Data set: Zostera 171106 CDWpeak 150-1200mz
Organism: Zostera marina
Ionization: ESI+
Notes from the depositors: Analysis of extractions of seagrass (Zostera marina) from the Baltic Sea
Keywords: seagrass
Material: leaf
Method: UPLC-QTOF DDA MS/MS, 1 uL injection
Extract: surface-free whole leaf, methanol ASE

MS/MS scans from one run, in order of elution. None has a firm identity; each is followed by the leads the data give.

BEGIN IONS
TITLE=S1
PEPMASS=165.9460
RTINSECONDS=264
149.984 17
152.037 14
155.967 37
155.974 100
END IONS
Likely inorganic or metal-containing ion. Estimated probability 0.65.

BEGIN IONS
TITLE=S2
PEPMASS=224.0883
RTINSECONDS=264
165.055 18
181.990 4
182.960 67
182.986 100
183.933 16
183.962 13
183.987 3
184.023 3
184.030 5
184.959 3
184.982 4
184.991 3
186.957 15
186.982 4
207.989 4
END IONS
Likely inorganic or metal-containing ion. Estimated probability 0.80.

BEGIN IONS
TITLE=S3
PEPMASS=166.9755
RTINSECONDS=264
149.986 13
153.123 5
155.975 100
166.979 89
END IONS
Likely inorganic or metal-containing ion. A better scan would help confirm this. Estimated probability 0.77.

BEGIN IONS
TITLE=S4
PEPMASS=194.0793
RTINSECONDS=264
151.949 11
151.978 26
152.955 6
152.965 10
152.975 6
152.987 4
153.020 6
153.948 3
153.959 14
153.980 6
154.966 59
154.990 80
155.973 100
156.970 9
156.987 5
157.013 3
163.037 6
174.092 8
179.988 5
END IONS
Likely inorganic or metal-containing ion. A better scan would help confirm this. Estimated probability 0.74.

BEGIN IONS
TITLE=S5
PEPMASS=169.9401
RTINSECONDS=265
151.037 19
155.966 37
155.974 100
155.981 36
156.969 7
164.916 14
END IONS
Likely inorganic or metal-containing ion. Estimated probability 0.80.

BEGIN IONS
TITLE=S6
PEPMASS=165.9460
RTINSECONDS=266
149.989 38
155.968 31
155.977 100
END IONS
Likely inorganic or metal-containing ion. Estimated probability 0.80.

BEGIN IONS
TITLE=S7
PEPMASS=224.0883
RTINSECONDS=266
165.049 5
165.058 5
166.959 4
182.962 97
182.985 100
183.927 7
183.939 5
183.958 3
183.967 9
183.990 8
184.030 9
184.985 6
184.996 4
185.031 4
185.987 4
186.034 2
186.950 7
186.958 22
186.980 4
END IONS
Likely inorganic or metal-containing ion. Estimated probability 0.80.

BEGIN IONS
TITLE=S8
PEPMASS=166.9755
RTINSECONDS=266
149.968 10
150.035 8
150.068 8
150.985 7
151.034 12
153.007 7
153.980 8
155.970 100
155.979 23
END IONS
Likely inorganic or metal-containing ion. Estimated probability 0.80.

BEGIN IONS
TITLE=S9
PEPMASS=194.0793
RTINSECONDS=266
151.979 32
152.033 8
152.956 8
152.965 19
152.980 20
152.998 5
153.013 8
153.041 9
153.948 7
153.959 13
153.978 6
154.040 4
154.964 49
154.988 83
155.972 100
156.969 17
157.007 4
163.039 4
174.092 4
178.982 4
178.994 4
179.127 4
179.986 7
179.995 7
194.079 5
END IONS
Likely inorganic or metal-containing ion. A better scan would help confirm this. Estimated probability 0.75.

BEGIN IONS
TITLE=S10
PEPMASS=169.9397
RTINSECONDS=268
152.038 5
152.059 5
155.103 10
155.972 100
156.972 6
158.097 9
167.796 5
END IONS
Likely inorganic or metal-containing ion. A better scan would help confirm this. Estimated probability 0.77.

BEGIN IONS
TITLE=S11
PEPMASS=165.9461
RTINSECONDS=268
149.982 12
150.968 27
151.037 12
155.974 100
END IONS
Likely inorganic or metal-containing ion. Estimated probability 0.65.

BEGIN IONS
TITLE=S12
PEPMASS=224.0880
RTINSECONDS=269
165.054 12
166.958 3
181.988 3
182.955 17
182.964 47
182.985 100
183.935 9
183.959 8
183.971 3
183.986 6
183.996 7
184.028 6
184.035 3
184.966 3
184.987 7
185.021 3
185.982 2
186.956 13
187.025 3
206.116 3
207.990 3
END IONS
Likely inorganic or metal-containing ion. Estimated probability 0.80.

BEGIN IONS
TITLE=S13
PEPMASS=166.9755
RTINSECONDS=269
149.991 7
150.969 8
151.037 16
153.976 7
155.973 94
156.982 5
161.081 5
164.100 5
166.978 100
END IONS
Likely inorganic or metal-containing ion. A better scan would help confirm this. Estimated probability 0.65.

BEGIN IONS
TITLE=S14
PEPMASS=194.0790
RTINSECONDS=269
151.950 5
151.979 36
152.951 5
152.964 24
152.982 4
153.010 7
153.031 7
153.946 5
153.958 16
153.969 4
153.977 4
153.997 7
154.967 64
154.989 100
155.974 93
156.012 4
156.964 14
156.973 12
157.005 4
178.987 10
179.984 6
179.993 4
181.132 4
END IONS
Likely inorganic or metal-containing ion. A better scan would help confirm this. Estimated probability 0.77.

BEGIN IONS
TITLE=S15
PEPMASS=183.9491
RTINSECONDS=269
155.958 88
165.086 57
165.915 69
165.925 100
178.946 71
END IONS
Likely inorganic or metal-containing ion. Estimated probability 0.65.

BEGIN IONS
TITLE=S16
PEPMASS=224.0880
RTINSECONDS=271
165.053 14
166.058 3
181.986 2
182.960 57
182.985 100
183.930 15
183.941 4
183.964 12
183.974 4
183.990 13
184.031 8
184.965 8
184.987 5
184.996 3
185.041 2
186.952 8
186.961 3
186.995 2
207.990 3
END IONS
Likely inorganic or metal-containing ion. Estimated probability 0.80.

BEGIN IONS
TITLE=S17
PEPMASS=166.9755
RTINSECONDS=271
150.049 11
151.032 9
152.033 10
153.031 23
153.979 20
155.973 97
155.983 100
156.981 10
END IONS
Likely inorganic or metal-containing ion. A better scan would help confirm this. Estimated probability 0.76.

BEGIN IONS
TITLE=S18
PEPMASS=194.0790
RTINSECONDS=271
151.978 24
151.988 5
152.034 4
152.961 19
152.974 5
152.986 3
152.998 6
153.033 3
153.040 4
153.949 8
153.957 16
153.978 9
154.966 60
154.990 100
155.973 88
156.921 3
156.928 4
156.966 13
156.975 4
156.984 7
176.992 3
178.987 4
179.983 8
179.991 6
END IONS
Likely inorganic or metal-containing ion. A better scan would help confirm this. Estimated probability 0.76.

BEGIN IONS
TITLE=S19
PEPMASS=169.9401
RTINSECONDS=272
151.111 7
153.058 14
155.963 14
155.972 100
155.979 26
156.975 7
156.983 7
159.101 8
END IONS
Likely inorganic or metal-containing ion. Estimated probability 0.80.
